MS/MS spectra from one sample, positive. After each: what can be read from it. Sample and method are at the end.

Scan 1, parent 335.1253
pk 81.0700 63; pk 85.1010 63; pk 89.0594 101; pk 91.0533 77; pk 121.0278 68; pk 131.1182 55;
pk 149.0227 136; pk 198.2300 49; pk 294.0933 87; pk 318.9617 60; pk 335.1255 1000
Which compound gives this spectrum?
[M+Na]+ of C19H20O4; a weak lead is Benzyl butyl phthalate, CCCCOC(=O)c1ccccc1C(=O)OCc1ccccc1 or something close to it. Confidence 0.62. Retention time: 13.1 min.
Peaks:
- m/z 81.0700 C6H9+
- m/z 85.1010 C6H13+
- m/z 91.0533 C7H7+
- m/z 121.0278 C7H5O2+
- m/z 149.0227 C8H5O3+
- m/z 335.1255 C19H20NaO4+ precursor
Ranked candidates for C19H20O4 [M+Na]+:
- Benzyl butyl phthalate, CCCCOC(=O)c1ccccc1C(=O)OCc1ccccc1 (0.62)
- something else (0.38)

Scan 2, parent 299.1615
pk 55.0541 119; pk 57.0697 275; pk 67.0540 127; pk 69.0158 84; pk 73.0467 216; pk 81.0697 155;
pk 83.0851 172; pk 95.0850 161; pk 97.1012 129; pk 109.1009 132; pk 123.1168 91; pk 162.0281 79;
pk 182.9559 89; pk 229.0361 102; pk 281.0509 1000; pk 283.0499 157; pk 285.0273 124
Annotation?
Composition C17H24NaO3+; not identified further. Another ion of the same compound would help confirm this. Retention time: 13.3 min.

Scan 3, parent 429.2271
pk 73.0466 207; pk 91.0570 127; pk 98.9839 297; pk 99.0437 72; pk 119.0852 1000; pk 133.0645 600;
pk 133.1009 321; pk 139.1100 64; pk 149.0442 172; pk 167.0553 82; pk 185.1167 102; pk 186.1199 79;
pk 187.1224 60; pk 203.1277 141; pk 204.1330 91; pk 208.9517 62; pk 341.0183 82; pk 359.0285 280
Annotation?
Fragments with one fitting formula: 149.0442 C5H9O5+, 133.1009 C10H13+, 119.0852 C9H11+, 99.0437 C5H7O2+. Formula: undetermined. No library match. Retention time: 13.1 min.

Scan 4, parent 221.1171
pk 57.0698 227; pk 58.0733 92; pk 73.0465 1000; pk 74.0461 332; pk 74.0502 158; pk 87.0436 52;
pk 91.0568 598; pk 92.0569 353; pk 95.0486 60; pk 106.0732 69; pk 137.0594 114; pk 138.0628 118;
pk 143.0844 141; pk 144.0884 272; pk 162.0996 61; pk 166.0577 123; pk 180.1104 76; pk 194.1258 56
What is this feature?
C13H17O3+; most likely C13H16O3 as [M+H]+. No structure assigned. Some main peaks are unassigned, so the spectrum may be mixed. Retention time: 13.2 min.

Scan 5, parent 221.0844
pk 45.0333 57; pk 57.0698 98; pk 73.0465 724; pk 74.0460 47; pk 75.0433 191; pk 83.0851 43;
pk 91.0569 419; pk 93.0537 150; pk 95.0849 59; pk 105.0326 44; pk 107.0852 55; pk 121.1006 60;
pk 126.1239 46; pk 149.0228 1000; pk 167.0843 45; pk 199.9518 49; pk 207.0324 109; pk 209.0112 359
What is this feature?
Fragments with one fitting formula: 107.0852 C8H11+, 95.0849 C7H11+, 75.0433 C3H7O2+, 57.0698 C4H9+, 45.0333 C2H5O+. Formula: undetermined. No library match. Retention time: 13.2 min.

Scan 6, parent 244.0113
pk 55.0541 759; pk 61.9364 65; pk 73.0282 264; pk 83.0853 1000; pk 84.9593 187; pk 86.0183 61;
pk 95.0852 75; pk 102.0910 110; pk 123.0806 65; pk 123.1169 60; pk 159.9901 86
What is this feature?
Fragments with one fitting formula: 73.0282 C3H5O2+. Formula: undetermined. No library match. Retention time: 13.1 min.

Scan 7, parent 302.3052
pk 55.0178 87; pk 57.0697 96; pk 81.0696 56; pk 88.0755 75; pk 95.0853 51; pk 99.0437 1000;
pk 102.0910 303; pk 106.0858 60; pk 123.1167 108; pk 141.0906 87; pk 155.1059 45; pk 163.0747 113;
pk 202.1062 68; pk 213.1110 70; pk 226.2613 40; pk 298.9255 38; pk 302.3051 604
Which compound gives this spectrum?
Composition C18H40NO2+; not identified further. Retention time: 13.2 min.

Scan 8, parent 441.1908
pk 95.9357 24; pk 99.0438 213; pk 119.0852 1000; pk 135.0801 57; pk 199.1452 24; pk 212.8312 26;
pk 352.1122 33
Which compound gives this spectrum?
Tentative formulas, best first: C25H29O7+, score 0.80. The first would be C25H28O7 as [M+H]+. If C25H29O7+: assigned ions: 135.0801 C9H11O+, 119.0852 C9H11+, 99.0438 C5H7O2+. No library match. Retention time: 13.1 min.

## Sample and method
Organism or sample type: Homo sapiens
MS platform: Orbitrap Eclipse
Preparation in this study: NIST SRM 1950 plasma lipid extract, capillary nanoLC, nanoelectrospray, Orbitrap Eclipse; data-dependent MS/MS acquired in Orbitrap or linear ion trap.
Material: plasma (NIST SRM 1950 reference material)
Dataset: Maximizing MS/MS Acquisition for Lipidomics Using Capillary Separation and Orbitrap Tribrid Mass Spectrometer
